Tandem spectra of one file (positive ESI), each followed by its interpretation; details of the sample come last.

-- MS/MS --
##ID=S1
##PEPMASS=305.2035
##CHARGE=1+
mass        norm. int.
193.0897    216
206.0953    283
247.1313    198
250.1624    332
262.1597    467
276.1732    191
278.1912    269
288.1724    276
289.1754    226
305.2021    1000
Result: Best ion formula, uncertain: C21H25N2+. tR 2.1 min.

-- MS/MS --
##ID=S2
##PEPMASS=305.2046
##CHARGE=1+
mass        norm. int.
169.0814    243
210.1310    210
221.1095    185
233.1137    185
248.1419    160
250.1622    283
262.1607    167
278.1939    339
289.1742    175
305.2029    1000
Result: Best ion formula, uncertain: C21H25N2+. A better scan would help confirm this. Much of the strong signal is not assigned to this ion. tR 1.9 min.

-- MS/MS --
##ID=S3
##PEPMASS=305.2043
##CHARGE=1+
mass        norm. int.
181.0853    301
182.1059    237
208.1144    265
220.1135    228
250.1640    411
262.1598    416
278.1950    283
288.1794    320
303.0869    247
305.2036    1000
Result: Best ion formula, uncertain: C21H25N2+. A better scan would help confirm this. Much of the strong signal is not assigned to this ion. tR 2.1 min.

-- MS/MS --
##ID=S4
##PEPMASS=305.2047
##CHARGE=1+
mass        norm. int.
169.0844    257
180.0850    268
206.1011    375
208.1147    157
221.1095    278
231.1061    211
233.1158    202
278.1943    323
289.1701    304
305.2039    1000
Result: Neutral losses: HCN to 278.1943. Formula: undetermined. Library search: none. tR 1.5 min.

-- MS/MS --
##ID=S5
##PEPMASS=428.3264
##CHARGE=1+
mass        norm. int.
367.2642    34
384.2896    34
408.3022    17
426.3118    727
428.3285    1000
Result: Candidate ion formulas, none certain: C26H42N3O2+ (69% of fragment height). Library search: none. tR 2.6 min.

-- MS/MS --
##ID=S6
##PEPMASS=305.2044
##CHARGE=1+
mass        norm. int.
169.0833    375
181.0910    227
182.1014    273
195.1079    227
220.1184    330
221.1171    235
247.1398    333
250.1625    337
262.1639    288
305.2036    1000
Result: Best ion formula, uncertain: C21H25N2+. A better scan would help confirm this. Much of the strong signal is not assigned to this ion. tR 2.0 min.

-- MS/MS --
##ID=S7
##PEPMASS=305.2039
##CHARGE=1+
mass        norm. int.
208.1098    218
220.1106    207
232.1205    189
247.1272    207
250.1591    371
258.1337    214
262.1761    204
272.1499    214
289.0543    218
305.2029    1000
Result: Best ion formula, uncertain: C21H25N2+. A better scan would help confirm this. Much of the strong signal is not assigned to this ion. tR 2.2 min.

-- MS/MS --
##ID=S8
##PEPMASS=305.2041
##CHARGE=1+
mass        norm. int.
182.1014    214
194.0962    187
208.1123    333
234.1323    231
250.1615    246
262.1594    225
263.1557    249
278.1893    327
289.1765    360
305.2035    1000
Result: Best ion formula, uncertain: C21H25N2+. A better scan would help confirm this. tR 1.9 min.

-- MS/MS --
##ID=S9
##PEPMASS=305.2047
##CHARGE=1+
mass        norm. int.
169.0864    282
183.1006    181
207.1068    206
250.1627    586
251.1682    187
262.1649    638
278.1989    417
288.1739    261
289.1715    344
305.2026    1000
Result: Best ion formula, uncertain: C21H25N2+. A better scan would help confirm this. Much of the strong signal is not assigned to this ion. tR 1.6 min.

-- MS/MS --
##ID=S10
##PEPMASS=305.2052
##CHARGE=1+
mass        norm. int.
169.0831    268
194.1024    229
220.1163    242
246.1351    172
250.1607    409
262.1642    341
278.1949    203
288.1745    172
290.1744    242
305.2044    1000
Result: Neutral losses: HCN to 278.1949. Formula: undetermined. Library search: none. tR 1.5 min.

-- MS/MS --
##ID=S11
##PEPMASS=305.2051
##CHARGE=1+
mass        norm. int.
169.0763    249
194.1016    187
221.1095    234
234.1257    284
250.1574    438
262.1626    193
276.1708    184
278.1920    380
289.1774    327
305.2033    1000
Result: Neutral losses: HCN to 278.1920. Formula: undetermined. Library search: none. tR 1.7 min.

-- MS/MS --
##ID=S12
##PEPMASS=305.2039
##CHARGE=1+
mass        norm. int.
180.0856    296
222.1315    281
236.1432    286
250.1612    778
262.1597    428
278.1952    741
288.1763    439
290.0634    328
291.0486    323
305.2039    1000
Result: Best ion formula, uncertain: C21H25N2+. A better scan would help confirm this. Much of the strong signal is not assigned to this ion. tR 2.1 min.

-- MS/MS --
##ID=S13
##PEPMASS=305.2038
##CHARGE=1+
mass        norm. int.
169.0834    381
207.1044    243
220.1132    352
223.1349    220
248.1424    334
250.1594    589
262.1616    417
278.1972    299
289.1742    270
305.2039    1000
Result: Best ion formula, uncertain: C21H25N2+. tR 1.9 min.

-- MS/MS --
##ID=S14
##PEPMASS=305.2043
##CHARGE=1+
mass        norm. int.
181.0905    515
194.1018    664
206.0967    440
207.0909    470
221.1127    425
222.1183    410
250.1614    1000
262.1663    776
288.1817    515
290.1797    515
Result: Best ion formula, uncertain: C21H25N2+. A better scan would help confirm this. tR 2.0 min.

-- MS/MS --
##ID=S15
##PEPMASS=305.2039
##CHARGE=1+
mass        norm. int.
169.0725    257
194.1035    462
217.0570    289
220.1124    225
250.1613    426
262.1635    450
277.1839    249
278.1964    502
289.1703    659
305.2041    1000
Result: Best ion formula, uncertain: C21H25N2+. A better scan would help confirm this. Much of the strong signal is not assigned to this ion. tR 2.2 min.

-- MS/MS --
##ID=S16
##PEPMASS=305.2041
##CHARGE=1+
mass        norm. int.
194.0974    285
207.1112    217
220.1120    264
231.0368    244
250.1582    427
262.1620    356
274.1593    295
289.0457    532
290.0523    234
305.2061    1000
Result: Neutral losses: CH5N to 274.1593. Formula: undetermined. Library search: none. tR 2.2 min.

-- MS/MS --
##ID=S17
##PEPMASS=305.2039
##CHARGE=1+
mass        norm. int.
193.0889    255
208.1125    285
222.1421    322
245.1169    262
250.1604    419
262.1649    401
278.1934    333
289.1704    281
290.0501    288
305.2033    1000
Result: Best ion formula, uncertain: C21H25N2+. A better scan would help confirm this. Much of the strong signal is not assigned to this ion. tR 2.2 min.

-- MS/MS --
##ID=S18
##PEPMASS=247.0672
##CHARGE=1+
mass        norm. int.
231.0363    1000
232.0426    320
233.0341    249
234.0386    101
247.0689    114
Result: Candidate ion formulas, none certain: C10H16ClN2OS+ (64% of fragment height). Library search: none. tR 2.3 min.

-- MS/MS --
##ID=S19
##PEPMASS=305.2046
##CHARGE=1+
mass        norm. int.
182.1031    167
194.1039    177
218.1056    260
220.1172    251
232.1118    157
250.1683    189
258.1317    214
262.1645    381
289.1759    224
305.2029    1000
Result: Best ion formula, uncertain: C21H25N2+. A better scan would help confirm this. Much of the strong signal is not assigned to this ion. tR 1.6 min.

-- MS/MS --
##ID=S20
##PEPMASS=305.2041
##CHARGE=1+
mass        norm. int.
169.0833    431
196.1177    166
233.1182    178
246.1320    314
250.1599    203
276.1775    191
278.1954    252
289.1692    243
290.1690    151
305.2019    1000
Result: Best ion formula, uncertain: C21H25N2+. A better scan would help confirm this. Much of the strong signal is not assigned to this ion. tR 1.7 min.

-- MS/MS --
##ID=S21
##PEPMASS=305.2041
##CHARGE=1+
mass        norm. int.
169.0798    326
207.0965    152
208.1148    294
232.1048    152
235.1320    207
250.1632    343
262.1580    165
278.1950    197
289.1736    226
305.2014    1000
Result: Best ion formula, uncertain: C21H25N2+. A better scan would help confirm this. Much of the strong signal is not assigned to this ion. tR 1.6 min.

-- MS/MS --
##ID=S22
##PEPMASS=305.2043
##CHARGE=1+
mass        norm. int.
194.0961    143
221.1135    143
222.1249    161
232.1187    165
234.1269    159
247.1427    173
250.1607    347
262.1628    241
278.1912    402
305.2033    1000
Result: Best ion formula, uncertain: C21H25N2+. A better scan would help confirm this. tR 1.5 min.

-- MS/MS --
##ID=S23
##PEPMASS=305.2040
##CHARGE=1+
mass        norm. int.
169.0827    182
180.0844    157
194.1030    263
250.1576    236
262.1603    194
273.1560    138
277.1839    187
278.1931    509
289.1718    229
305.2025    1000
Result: Best ion formula, uncertain: C21H25N2+. A better scan would help confirm this. tR 1.9 min.

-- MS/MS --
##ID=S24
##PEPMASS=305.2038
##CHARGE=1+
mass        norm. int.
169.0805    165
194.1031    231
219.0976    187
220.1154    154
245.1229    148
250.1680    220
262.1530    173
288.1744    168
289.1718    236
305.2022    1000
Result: Best ion formula, uncertain: C21H25N2+. A better scan would help confirm this. Much of the strong signal is not assigned to this ion. tR 2.0 min.

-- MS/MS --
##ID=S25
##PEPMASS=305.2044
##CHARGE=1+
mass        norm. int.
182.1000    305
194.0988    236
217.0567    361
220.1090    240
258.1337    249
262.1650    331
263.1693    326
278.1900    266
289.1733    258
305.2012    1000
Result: Best ion formula, uncertain: C21H25N2+. Much of the strong signal is not assigned to this ion. tR 2.4 min.

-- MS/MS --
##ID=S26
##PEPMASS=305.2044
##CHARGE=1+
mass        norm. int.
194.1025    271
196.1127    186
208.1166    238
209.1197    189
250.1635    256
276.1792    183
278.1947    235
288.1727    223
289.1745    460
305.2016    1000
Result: Best ion formula, uncertain: C21H25N2+. A better scan would help confirm this. Much of the strong signal is not assigned to this ion. tR 1.9 min.

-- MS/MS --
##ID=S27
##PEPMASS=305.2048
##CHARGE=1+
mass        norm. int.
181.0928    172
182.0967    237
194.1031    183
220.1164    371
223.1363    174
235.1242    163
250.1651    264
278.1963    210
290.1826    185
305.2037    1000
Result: Best ion formula, uncertain: C21H25N2+. A better scan would help confirm this. tR 1.7 min.

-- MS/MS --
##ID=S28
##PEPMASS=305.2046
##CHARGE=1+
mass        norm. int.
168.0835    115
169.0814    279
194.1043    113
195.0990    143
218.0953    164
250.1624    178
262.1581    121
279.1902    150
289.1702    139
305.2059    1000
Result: Formula: undetermined. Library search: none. tR 1.6 min.

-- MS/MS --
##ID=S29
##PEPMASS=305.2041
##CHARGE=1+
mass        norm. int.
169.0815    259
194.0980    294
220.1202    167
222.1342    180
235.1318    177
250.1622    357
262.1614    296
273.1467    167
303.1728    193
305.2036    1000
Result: Best ion formula, uncertain: C21H25N2+. A better scan would help confirm this. Much of the strong signal is not assigned to this ion. tR 1.8 min.

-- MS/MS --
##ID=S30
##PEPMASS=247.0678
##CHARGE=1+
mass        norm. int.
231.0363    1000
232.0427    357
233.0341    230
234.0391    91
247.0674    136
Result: Candidate ion formulas, none certain: C7H11N4O6+ (70% of fragment height). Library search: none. tR 2.3 min.

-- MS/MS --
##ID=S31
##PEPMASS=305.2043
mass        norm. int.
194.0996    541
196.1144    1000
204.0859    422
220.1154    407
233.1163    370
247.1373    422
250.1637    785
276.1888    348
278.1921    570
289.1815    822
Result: Neutral losses: HCN to 278.1921. Formula: undetermined. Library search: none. tR 2.5 min.

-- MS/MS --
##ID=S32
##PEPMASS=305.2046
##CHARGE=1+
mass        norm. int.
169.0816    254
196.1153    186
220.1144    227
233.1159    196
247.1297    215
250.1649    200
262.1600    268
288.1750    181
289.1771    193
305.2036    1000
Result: Best ion formula, uncertain: C21H25N2+. A better scan would help confirm this. Much of the strong signal is not assigned to this ion. tR 1.6 min.

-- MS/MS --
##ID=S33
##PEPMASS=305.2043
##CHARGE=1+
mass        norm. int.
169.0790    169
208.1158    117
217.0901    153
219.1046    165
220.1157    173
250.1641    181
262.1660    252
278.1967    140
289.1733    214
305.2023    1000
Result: Best ion formula, uncertain: C21H25N2+. A better scan would help confirm this. tR 1.8 min.

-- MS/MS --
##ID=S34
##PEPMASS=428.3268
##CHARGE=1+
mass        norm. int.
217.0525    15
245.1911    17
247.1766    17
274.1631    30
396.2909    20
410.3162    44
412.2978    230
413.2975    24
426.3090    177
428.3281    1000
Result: Neutral losses: H2O to 410.3162. Candidate ion formulas, none certain: C26H42N3O2+ (50% of fragment height). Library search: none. tR 2.5 min.

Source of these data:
MS platform: microQTOF
Method: microQTOF
Material: Bauerine C
Run type: standard
Data set: Freshwater Cyanobacteria Standards University of Hawaii at Manoa
